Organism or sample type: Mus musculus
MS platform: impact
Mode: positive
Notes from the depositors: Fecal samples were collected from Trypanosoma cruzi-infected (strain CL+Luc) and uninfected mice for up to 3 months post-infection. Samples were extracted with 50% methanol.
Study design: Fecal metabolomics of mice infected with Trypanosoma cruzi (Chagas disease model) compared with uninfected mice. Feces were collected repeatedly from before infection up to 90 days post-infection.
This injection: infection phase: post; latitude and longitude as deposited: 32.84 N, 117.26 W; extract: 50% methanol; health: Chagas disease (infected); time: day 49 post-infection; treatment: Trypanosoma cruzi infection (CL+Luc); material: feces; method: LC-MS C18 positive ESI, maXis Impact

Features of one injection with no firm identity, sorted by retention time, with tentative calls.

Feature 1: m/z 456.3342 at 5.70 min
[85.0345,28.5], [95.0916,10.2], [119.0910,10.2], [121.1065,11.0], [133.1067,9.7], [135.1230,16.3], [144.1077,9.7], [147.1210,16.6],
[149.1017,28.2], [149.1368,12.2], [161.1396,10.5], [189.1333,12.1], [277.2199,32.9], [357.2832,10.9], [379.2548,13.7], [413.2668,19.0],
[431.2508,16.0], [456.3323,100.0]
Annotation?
The ion is C25H46NO6+. A better scan would help confirm this.

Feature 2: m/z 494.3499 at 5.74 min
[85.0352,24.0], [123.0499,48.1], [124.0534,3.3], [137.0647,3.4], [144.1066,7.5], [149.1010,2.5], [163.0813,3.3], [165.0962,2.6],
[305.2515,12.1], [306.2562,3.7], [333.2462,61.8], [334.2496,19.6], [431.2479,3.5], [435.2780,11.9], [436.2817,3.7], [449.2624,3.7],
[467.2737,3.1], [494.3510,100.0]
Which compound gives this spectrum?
Tentative composition C28H48NO6+. A better scan would help confirm this.

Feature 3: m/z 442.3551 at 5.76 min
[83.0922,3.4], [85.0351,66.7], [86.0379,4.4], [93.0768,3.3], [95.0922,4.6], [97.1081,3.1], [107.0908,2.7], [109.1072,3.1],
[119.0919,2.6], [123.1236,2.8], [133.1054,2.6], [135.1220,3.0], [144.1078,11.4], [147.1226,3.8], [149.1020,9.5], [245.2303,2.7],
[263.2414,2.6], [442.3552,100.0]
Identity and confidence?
Tentative composition C25H48NO5+.

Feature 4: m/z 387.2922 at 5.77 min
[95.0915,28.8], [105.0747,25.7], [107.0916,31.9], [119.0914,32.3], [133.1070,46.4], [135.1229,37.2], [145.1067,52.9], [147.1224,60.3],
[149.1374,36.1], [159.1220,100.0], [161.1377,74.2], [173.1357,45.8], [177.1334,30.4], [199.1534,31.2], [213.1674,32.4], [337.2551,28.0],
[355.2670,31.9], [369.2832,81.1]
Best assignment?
Tentative composition C25H39O3+. A better scan would help confirm this. Much of the strong signal is not assigned to this ion.

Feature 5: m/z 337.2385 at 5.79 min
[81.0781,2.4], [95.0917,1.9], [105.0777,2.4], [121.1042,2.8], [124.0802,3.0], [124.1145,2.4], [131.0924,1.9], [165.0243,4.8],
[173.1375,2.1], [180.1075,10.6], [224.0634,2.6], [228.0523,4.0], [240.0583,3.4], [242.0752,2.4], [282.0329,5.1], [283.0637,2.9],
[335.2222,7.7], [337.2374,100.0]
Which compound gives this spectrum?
Tentative composition C20H33O4+. A better scan would help confirm this.

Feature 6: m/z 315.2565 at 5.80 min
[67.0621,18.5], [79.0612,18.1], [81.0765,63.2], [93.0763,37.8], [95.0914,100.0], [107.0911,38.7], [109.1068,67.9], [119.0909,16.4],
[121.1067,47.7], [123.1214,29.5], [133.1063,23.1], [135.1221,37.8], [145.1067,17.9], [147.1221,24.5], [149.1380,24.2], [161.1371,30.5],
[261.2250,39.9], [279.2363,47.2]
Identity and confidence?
Tentative composition C18H35O4+. This ion alone may not settle the call. Much of the strong signal is not assigned to this ion.

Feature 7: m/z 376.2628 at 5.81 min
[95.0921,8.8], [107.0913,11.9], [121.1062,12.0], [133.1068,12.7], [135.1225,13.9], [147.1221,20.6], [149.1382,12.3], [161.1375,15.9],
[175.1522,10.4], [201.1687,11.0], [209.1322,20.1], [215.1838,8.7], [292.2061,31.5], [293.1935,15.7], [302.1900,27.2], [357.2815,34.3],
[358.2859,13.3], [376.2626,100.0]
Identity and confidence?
Tentative composition C21H34N3O3+. A better scan would help confirm this. Much of the strong signal is not assigned to this ion.

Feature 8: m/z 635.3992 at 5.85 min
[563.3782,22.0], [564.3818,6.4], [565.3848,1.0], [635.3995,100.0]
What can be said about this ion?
Ion C30H60NaO12+, likely [M+Na]+ of C30H60O12; structure open. This ion alone may not settle the call.
